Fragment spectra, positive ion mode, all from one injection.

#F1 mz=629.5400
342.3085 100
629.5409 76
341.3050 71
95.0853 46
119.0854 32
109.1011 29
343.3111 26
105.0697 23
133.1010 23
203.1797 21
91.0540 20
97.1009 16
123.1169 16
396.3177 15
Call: Ion formula probably C41H71O4+. The selected precursor is its M+2 isotope peak. (p = 0.77). It comes off at 1008 s.

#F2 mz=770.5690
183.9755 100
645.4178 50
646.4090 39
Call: Ion formula probably C43H81NO8P+. This scan alone may not settle the call. It comes off at 1087 s.

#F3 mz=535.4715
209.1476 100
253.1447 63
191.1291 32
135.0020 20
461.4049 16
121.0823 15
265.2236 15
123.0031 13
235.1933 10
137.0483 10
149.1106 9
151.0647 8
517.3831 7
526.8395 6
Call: Ion formula C34H63O4+; adduct and structure open. This scan alone may not settle the call. Much of the strong signal is not assigned to this ion. It comes off at 1076 s.

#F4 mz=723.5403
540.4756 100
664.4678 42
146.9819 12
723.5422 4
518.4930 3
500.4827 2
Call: Tentatively the lipid SM 34:2;O2 (C39H77N2O6P, [M+Na]+). (p = 0.55). It comes off at 985 s.
Peak formulas, by exact mass: 146.9819 = C2H5NaO4P+; 664.4678 = C36H68NNaO6P+ (C3H9N lost); 723.5422 = C39H77N2NaO6P+ (precursor)

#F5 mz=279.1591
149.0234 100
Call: Tentatively Dibutyl phthalate, CCCCOC(=O)c1ccccc1C(=O)OCCCC or a related isomer (C16H22O4, [M+H]+). Class: Benzene and substituted derivatives. (p = 0.52). It comes off at 1004 s.
Possible structures for C16H22O4 [M+H]+ (probability): 52% Dibutyl phthalate, CCCCOC(=O)c1ccccc1C(=O)OCCCC; 7% Diisobutyl phthalate, CC(C)COC(=O)c1ccccc1C(=O)OCC(C)C; 5% MEHP, CCCCC(CC)COC(=O)c1ccccc1C(=O)O; 36% none of these
Peak formulas, by exact mass: 149.0234 = C8H5O3+

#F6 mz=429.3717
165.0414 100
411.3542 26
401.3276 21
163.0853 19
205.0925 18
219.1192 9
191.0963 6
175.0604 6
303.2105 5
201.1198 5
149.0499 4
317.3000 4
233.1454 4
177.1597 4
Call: Ion formula C29H49O2+; adduct and structure open. This scan alone may not settle the call. Much of the strong signal is not assigned to this ion. It comes off at 1131 s.

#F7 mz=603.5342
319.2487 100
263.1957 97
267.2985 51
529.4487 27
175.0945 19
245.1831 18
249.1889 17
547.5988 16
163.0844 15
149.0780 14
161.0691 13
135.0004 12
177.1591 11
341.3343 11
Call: Ion formula probably C39H71O4+. This scan alone may not settle the call. Much of the strong signal is not assigned to this ion. It comes off at 1024 s.

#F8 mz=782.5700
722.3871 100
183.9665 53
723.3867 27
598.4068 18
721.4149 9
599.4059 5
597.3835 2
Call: Ion formula probably C44H81NO8P+. This scan alone may not settle the call. Much of the strong signal is not assigned to this ion. It comes off at 1144 s.

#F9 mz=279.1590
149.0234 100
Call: Likely formula C16H22O4 ([M+H]+, ion C16H23O4+). Class: Benzene and substituted derivatives. This scan alone may not settle the call. (p = 0.83). It comes off at 1060 s.
Possible structures for C16H22O4 [M+H]+ (probability): 25% Dibutyl phthalate, CCCCOC(=O)c1ccccc1C(=O)OCCCC; 5% Diisobutyl phthalate, CC(C)COC(=O)c1ccccc1C(=O)OCC(C)C; 4% Octyl hydrogen phthalate, CCCCCCCCOC(=O)c1ccccc1C(=O)O; 66% none of these
Peak formulas, by exact mass: 149.0234 = C8H5O3+

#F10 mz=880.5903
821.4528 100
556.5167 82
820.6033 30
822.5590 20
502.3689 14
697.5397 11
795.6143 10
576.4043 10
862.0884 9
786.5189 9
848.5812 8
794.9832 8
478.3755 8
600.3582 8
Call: Ion formula probably C45H87NO13P+. This scan alone may not settle the call. It comes off at 1027 s.

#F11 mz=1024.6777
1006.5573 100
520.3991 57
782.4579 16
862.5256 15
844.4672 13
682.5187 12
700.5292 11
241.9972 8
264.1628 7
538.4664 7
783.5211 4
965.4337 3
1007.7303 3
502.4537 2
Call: Ion formula probably C52H98NO18+. This scan alone may not settle the call. Much of the strong signal is not assigned to this ion. It comes off at 1059 s.

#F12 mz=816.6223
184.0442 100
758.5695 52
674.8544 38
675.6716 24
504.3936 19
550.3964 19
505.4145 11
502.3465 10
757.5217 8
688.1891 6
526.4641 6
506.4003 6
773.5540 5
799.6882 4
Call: Ion formula probably C44H87N3O8P+. This ion alone may not settle the call. It comes off at 1152 s.

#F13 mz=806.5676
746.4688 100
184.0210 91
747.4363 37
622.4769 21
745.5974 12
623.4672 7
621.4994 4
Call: Ion formula probably C46H81NO8P+. This scan alone may not settle the call. Much of the strong signal is not assigned to this ion. It comes off at 1063 s.

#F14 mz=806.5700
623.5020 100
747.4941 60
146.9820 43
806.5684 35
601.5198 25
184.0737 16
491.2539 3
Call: Probably PC 36:3, C44H82NO8P, as [M+Na]+. (p = 0.84). It comes off at 1169 s.
Peak formulas, by exact mass: 146.9820 = C2H5NaO4P+; 601.5198 = C39H69O4+; 747.4941 = C41H73NaO8P+ (C3H9N lost); 806.5684 = C44H82NNaO8P+ (precursor)

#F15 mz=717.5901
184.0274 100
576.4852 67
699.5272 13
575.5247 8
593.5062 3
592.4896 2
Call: Ion formula probably C40H82N2O6P+. It comes off at 1157 s.

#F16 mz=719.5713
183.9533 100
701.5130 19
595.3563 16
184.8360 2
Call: Ion formula probably C39H80N2O7P+. This scan alone may not settle the call. It comes off at 1049 s.

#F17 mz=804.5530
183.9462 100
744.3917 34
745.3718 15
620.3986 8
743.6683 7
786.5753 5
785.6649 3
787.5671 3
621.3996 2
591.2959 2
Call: Ion formula probably C46H79NO8P+. This scan alone may not settle the call. Much of the strong signal is not assigned to this ion. It comes off at 960 s.

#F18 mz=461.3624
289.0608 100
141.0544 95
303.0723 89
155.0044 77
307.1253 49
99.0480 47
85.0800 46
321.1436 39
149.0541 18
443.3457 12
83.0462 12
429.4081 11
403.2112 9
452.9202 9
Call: Ion formula probably C29H49O4+. This scan alone may not settle the call. Much of the strong signal is not assigned to this ion. It comes off at 973 s.

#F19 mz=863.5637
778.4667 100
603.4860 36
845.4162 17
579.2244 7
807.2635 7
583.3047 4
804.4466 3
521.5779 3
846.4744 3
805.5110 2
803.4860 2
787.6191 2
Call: Ion formula probably C45H84O13P+. This scan alone may not settle the call. It comes off at 1029 s.

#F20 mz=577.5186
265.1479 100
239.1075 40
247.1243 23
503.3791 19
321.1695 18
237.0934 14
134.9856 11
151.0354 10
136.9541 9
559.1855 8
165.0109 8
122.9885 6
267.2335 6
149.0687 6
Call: Ion formula C37H69O4+; adduct and structure open. This scan alone may not settle the call. Much of the strong signal is not assigned to this ion. It comes off at 988 s.

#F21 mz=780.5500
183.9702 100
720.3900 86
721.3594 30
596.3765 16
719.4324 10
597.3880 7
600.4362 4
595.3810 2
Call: Ion formula probably C44H79NO8P+. Much of the strong signal is not assigned to this ion. It comes off at 1066 s.

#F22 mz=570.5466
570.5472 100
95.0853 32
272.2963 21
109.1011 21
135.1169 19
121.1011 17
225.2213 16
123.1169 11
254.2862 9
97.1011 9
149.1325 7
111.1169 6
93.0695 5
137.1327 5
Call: Small ions: 149.1325 C11H17+, 137.1327 C10H17+, 135.1169 C10H15+, 123.1169 C9H15+, 121.1011 C9H13+, 111.1169 C8H15+, 109.1011 C8H13+, 97.1011 C7H13+, 95.0853 C7H11+, 93.0695 C7H9+. It comes off at 962 s.

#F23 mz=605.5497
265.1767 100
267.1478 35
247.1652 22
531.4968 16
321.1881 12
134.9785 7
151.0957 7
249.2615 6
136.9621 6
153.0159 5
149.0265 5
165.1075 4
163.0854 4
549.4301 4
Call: Ion formula probably C39H73O4+. Much of the strong signal is not assigned to this ion. It comes off at 1111 s.

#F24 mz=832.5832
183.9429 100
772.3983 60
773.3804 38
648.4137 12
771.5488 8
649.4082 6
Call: Ion formula probably C48H83NO8P+. This scan alone may not settle the call. Much of the strong signal is not assigned to this ion. It comes off at 1124 s.

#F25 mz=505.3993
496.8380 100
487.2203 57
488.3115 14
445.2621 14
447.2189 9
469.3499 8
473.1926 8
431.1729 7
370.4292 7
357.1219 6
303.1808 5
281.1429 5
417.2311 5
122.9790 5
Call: Ion formula probably C30H53N2O4+. This scan alone may not settle the call. Much of the strong signal is not assigned to this ion. It comes off at 965 s.

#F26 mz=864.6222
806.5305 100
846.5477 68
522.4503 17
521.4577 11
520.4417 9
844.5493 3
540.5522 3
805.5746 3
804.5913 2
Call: Ion formula probably C46H88NO13+. The selected precursor is its M+2 isotope peak. It comes off at 1084 s.

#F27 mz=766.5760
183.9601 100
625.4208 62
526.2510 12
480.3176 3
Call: Ion formula probably C44H81NO7P+. This scan alone may not settle the call. Much of the strong signal is not assigned to this ion. It comes off at 1171 s.

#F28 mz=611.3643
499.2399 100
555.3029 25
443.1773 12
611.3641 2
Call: Ion formula probably C40H52O3P+. Class: Benzene and substituted derivatives. (p = 0.66). It comes off at 978 s.
Possible structures for C40H51O3P [M+H]+ (probability): 10% CC(C)(C)c1ccc(OP(Oc2ccc(-c3ccccc3)cc2)Oc2ccc(C(C)(C)C)cc2C(C)(C)C)c(C(C)(C)C)c1 (in silico); 90% none of these
Peak formulas, by exact mass: 443.1773 = C28H28O3P+; 499.2399 = C32H36O3P+; 555.3029 = C36H44O3P+ (C4H8 lost); 611.3641 = C40H52O3P+ (precursor)

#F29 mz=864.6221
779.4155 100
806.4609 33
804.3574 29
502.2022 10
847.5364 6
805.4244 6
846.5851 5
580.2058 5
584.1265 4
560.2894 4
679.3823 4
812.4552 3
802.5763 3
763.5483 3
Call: Ion formula probably C46H90NO11S+. This scan alone may not settle the call. Much of the strong signal is not assigned to this ion. It comes off at 1045 s.

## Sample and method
MS platform: LTQ Velos ETD
Run type: pooled QC
Method: LC-MS/MS lipidomics, positive mode
Data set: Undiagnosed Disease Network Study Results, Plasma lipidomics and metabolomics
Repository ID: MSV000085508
